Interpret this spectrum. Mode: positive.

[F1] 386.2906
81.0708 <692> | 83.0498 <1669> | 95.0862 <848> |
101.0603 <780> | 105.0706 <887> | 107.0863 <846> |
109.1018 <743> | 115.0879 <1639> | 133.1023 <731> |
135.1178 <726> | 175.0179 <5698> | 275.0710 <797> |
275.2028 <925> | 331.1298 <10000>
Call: Best ion formula, uncertain: C21H40NO5+. Some main peaks are unassigned, so the spectrum may be mixed. It comes off at 285 s.

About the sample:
Species: Zea mays with Bacillus subtilis
MS platform: Q-Exactive
Preparation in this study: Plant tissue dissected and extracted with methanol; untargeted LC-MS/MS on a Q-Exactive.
Treatment: Bacillus subtilis inoculation
Extract: methanol
Material: corn plant tissue
Dataset: Corn-Bacillus Interaction V
Repository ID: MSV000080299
